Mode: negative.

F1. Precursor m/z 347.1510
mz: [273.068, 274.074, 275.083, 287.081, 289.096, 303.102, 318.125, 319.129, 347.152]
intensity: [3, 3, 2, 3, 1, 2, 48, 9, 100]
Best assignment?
Tentative formulas, best first: C20H19N4O2-, score 0.29. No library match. Collision energy 50.

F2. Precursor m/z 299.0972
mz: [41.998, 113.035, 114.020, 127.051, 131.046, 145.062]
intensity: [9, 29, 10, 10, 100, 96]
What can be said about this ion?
Fragments with one fitting formula: 145.062 C5H9N2O3-, 127.051 C5H7N2O2-, 114.020 C4H4NO3-, 113.035 C4H5N2O2-. No formula scored well. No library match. Collision energy 50.

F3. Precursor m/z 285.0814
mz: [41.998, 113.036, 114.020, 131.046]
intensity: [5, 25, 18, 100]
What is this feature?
Likely formula C10H14N4O6 ([M-H]-, ion C10H13N4O6-). Collision energy 50.
Fragment ions: 41.998 = CNO-; 113.036 = C4H5N2O2-; 114.020 = C4H4NO3-; 131.046 = C4H7N2O3-

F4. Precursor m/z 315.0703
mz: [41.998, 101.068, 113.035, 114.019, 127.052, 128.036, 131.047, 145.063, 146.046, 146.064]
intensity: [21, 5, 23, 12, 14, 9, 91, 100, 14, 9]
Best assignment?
Fragments with one fitting formula: 146.046 C5H8NO4-, 114.019 C4H4NO3-, 113.035 C4H5N2O2-. No formula scored well. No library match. Collision energy 50.

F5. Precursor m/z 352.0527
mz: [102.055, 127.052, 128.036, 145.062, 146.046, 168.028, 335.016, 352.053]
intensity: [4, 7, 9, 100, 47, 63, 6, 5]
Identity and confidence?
Fragments with one fitting formula: 146.046 C5H8NO4-, 145.062 C5H9N2O3-. No formula scored well. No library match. Collision energy 50.

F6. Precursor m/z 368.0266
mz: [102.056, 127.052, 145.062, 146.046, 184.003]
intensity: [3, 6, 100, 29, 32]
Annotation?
Fragments with one fitting formula: 146.046 C5H8NO4-, 145.062 C5H9N2O3-, 127.052 C5H7N2O2-. Tentative formulas, best first: C12H10ClF3N3O5-, score 0.18. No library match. Collision energy 50.

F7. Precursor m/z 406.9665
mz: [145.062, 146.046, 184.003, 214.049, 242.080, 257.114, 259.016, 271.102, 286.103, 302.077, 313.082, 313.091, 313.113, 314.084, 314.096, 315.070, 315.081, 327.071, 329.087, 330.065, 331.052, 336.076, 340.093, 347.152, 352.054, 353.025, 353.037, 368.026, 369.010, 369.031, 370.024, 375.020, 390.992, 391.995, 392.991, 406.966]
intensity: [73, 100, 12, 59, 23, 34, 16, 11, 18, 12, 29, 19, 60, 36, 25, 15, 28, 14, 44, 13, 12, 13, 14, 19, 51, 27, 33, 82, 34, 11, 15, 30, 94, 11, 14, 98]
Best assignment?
Fragments with one fitting formula: 146.046 C5H8NO4-, 145.062 C5H9N2O3-. No formula scored well. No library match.

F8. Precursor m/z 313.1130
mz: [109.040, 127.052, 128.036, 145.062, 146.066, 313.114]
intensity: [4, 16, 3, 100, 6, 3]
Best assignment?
Ion formula probably C12H17N4O6-. Collision energy 50.
Fragment ions: 127.052 = C5H7N2O2-; 145.062 = C5H9N2O3-; 313.114 = C12H17N4O6- (precursor)

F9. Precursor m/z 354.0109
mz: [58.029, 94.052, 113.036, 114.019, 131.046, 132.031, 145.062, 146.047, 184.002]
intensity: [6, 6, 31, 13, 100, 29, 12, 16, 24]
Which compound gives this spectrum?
Fragments with one fitting formula: 146.047 C6H4N5-, 145.062 C5H9N2O3-. No formula scored well. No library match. Collision energy 50.

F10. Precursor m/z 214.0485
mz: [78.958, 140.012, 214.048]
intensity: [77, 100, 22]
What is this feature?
Ion formula C5H13NO6P-; adduct and structure open. Collision energy 50.
Fragment ions: 78.958 = O3P-; 140.012 = C2H7NO4P- loss of C3H6O2; 214.048 = C5H13NO6P- (precursor)

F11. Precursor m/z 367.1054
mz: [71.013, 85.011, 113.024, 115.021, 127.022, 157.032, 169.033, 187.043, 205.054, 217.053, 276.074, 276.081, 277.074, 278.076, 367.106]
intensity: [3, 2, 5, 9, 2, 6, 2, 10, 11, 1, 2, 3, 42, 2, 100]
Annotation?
Losses from the precursor: C6H10O5 to 205.054, C6H12O6 to 187.043. Fragments with one fitting formula: 113.024 C5H5O3-, 71.013 C3H3O2-. No formula scored well. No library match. Collision energy 50.

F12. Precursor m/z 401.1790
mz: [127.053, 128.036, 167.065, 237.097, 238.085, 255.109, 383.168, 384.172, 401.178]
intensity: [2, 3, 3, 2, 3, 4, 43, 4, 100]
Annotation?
Losses from the precursor: H2O to 383.168. Fragments with one fitting formula: 128.036 C5H6NO3-. No formula scored well. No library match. Collision energy 50.

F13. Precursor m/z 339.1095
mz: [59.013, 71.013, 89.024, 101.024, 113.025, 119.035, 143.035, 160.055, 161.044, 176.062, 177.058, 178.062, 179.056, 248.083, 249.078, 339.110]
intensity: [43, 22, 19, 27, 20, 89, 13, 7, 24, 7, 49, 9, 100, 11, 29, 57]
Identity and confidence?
Fragments with one fitting formula: 143.035 C6H7O4-, 119.035 C4H7O4-, 113.025 C5H5O3-, 101.024 C4H5O3-, 59.013 C2H3O2-. No formula scored well. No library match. Collision energy 50.

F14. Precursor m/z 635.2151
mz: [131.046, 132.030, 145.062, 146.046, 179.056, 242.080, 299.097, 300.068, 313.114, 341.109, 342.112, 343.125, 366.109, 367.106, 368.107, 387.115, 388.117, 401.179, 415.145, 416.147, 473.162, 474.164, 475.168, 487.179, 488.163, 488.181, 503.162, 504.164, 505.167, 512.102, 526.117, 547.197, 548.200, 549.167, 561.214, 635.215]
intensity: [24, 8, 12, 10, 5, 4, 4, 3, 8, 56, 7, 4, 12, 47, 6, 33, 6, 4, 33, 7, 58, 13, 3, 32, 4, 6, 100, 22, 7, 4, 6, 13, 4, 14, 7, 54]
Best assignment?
Losses from the precursor: C6H10O5 to 473.162. Fragments with one fitting formula: 146.046 C5H8NO4-, 145.062 C5H9N2O3-. No formula scored well. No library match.

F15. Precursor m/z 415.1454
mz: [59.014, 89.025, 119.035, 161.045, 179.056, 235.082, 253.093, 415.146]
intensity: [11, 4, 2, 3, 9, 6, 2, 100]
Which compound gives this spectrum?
Ion formula probably C15H27O13-. Collision energy 50.
Fragment ions: 59.014 = C2H3O2-; 89.025 = C3H5O3-; 119.035 = C4H7O4-; 161.045 = C6H9O5-; 179.056 = C6H11O6-; 235.082 = C9H15O7-; 253.093 = C9H17O8-; 415.146 = C15H27O13- (precursor)
